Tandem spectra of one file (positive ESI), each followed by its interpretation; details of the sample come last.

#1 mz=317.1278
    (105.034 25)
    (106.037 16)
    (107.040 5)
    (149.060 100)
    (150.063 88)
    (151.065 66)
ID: Not annotated. Eluted at 4.8 min.

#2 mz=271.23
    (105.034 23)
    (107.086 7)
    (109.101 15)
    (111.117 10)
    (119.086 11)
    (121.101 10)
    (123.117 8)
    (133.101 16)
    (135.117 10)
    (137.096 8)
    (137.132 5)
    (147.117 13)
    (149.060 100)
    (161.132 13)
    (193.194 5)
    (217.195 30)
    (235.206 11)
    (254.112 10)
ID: Unknown. Eluted at 5.0 min.

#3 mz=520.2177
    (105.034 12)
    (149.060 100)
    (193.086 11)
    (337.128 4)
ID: No annotation. Eluted at 5.0 min.

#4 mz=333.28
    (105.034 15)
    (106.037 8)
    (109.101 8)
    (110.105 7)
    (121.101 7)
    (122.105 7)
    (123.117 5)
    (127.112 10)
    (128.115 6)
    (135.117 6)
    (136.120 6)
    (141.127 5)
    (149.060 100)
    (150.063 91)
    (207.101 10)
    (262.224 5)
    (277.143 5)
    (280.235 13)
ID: Small ions: 135.117 C10H15+, 127.112 C8H15O+, 123.117 C9H15+, 121.101 C9H13+, 109.101 C8H13+. Eluted at 5.0 min.

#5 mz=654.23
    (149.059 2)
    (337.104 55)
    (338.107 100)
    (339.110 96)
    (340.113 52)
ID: Not annotated. Eluted at 4.8 min.

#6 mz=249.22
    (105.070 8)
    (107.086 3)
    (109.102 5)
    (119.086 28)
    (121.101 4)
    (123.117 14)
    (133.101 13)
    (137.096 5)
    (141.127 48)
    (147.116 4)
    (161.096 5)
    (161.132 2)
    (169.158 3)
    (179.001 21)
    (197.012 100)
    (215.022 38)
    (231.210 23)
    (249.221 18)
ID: Small ions: 141.127 C9H17O+, 137.096 C9H13O+, 133.101 C10H13+, 123.117 C9H15+, 119.086 C9H11+, 109.102 C8H13+, 105.070 C8H9+. Eluted at 4.9 min.

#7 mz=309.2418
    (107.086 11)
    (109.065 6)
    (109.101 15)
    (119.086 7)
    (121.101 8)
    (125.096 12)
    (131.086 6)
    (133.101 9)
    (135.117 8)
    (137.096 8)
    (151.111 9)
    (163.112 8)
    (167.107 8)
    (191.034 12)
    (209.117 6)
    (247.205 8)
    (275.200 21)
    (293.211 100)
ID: Small ions: 163.112 C11H15O+, 151.111 C10H15O+, 137.096 C9H13O+, 135.117 C10H15+, 133.101 C10H13+, 125.096 C8H13O+, 121.101 C9H13+, 119.086 C9H11+, 109.101 C8H13+, 109.065 C7H9O+, 107.086 C8H11+. Eluted at 4.9 min.

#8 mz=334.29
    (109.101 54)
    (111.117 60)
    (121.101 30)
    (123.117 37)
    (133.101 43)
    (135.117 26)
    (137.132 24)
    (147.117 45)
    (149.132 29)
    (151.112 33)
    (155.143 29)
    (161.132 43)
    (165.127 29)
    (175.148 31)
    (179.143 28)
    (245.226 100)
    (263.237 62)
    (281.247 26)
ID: Small ions: 133.101 C10H13+, 123.117 C9H15+, 121.101 C9H13+, 111.117 C8H15+, 109.101 C8H13+. Eluted at 4.9 min.

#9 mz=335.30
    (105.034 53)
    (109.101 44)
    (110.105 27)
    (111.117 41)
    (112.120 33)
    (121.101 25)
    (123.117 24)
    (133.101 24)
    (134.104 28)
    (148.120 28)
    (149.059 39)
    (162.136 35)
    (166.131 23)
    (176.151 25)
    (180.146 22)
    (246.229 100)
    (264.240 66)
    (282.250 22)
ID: Small ions: 133.101 C10H13+, 123.117 C9H15+, 121.101 C9H13+, 111.117 C8H15+, 109.101 C8H13+. Eluted at 4.9 min.

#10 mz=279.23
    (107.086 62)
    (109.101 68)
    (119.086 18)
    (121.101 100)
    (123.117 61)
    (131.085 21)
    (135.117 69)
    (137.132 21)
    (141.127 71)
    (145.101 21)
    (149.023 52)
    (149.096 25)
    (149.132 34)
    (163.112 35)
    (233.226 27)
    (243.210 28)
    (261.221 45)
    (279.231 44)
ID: Small ions: 163.112 C11H15O+, 149.132 C11H17+, 149.096 C10H13O+, 141.127 C9H17O+, 137.132 C10H17+, 135.117 C10H15+, 123.117 C9H15+, 121.101 C9H13+, 119.086 C9H11+. Eluted at 4.9 min.

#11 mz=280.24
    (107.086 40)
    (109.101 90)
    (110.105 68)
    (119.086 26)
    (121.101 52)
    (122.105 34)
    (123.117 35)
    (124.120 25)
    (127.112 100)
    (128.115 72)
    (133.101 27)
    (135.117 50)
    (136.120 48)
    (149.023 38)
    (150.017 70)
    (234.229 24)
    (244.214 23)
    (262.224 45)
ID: Small ions: 135.117 C10H15+, 133.101 C10H13+, 127.112 C8H15O+, 123.117 C9H15+, 121.101 C9H13+, 119.086 C9H11+, 109.101 C8H13+, 107.086 C8H11+. Eluted at 5.0 min.

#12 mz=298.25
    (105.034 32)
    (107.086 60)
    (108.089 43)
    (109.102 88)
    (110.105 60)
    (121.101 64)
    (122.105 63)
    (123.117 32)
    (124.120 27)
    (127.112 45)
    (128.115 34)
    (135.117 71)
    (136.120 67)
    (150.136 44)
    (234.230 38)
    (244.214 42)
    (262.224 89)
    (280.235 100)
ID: Small ions: 135.117 C10H15+, 127.112 C8H15O+, 123.117 C9H15+, 121.101 C9H13+, 109.102 C8H13+, 107.086 C8H11+. Eluted at 4.8 min.

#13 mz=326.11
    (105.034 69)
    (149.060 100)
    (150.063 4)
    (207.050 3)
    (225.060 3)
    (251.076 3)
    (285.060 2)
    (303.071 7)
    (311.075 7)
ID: Unknown. Eluted at 4.8 min.

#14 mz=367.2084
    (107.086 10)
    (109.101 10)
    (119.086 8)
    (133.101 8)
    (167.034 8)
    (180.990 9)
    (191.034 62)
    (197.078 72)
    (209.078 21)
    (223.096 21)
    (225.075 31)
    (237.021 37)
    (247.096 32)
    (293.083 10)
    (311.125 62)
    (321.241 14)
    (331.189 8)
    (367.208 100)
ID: Small ions: 133.101 C10H13+, 119.086 C9H11+, 109.101 C8H13+, 107.086 C8H11+. Eluted at 5.0 min.

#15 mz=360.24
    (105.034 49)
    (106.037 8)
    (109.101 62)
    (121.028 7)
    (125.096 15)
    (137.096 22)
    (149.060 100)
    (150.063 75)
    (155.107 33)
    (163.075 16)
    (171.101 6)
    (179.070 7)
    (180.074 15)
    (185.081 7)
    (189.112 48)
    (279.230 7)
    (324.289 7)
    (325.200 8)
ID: Small ions: 155.107 C9H15O2+, 137.096 C9H13O+, 125.096 C8H13O+, 109.101 C8H13+. Eluted at 4.8 min.

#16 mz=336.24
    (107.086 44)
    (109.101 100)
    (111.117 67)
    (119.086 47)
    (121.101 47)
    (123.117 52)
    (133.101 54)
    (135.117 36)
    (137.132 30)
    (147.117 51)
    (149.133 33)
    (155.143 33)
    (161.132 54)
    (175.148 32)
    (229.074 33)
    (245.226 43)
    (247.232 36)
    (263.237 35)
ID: Small ions: 161.132 C12H17+, 155.143 C10H19O+, 149.133 C11H17+, 147.117 C11H15+, 137.132 C10H17+, 135.117 C10H15+, 133.101 C10H13+, 123.117 C9H15+, 121.101 C9H13+, 119.086 C9H11+, 111.117 C8H15+, 109.101 C8H13+, 107.086 C8H11+. Eluted at 5.0 min.

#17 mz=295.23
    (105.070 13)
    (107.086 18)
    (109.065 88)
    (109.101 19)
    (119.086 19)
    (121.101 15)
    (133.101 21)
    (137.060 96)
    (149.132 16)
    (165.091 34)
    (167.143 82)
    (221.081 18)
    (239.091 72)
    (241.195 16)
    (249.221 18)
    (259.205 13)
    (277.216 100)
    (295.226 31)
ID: Not annotated. Eluted at 5.0 min.

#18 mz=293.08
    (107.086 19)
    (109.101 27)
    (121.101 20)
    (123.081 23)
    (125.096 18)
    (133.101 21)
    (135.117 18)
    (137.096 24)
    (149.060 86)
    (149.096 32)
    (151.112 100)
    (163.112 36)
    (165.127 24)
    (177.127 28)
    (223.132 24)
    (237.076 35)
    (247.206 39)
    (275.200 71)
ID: Small ions: 151.112 C10H15O+, 149.096 C10H13O+, 137.096 C9H13O+, 135.117 C10H15+, 133.101 C10H13+, 125.096 C8H13O+, 123.081 C8H11O+, 121.101 C9H13+, 109.101 C8H13+, 107.086 C8H11+. Eluted at 5.0 min.

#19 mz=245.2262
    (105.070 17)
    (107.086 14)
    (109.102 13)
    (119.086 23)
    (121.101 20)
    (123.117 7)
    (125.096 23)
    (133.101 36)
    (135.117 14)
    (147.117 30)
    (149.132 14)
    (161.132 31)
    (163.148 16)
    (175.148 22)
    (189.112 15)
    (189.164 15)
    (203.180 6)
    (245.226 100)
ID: Small ions: 163.148 C12H19+, 161.132 C12H17+, 149.132 C11H17+, 147.117 C11H15+, 135.117 C10H15+, 133.101 C10H13+, 123.117 C9H15+, 121.101 C9H13+, 119.086 C9H11+, 109.102 C8H13+, 107.086 C8H11+, 105.070 C8H9+. Eluted at 4.9 min.

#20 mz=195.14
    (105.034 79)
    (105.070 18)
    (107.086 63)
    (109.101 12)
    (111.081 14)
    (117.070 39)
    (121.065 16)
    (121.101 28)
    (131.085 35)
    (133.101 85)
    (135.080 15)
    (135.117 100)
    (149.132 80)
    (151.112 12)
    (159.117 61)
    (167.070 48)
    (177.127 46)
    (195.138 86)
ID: Small ions: 121.101 C9H13+, 121.065 C8H9O+, 111.081 C7H11O+, 107.086 C8H11+, 105.070 C8H9+. Eluted at 4.8 min.

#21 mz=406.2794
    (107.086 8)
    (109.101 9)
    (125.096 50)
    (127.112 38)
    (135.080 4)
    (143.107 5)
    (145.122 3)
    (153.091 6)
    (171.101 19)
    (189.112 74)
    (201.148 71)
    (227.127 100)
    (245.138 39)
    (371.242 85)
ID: Small ions: 171.101 C9H15O3+, 127.112 C8H15O+, 125.096 C8H13O+, 109.101 C8H13+, 107.086 C8H11+. Eluted at 5.0 min.

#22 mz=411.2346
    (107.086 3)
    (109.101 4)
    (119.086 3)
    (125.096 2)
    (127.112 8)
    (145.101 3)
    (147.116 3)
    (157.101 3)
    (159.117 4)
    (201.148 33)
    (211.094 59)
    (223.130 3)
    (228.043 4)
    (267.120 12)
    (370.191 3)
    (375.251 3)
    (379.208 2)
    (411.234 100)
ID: Small ions: 159.117 C12H15+, 147.116 C11H15+, 127.112 C8H15O+, 119.086 C9H11+, 109.101 C8H13+. Eluted at 5.0 min.

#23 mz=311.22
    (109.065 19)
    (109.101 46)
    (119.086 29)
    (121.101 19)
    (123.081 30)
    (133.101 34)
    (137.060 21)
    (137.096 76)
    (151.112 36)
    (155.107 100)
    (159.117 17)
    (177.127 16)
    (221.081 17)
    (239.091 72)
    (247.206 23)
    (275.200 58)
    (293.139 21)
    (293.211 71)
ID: Small ions: 155.107 C9H15O2+, 151.112 C10H15O+, 137.096 C9H13O+, 133.101 C10H13+, 123.081 C8H11O+, 121.101 C9H13+, 119.086 C9H11+, 109.101 C8H13+, 109.065 C7H9O+. Eluted at 4.8 min.

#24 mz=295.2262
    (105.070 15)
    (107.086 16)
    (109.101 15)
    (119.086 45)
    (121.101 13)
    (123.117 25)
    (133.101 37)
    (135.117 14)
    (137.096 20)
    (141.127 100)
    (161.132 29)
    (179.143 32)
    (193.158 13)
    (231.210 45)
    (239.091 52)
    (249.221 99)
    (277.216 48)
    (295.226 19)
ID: Small ions: 161.132 C12H17+, 141.127 C9H17O+, 137.096 C9H13O+, 135.117 C10H15+, 133.101 C10H13+, 123.117 C9H15+, 121.101 C9H13+, 119.086 C9H11+, 109.101 C8H13+, 107.086 C8H11+, 105.070 C8H9+. Eluted at 4.9 min.

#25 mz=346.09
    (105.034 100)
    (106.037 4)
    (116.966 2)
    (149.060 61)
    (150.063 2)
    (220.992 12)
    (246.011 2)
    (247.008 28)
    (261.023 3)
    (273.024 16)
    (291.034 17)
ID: No annotation. Eluted at 4.9 min.

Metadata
Organisms in the study include: Homo sapiens, Felis catus
MS platform: qExactive
Sample: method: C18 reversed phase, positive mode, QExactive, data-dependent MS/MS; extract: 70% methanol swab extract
Study: Fermentation Festival Samples GNPS
Repository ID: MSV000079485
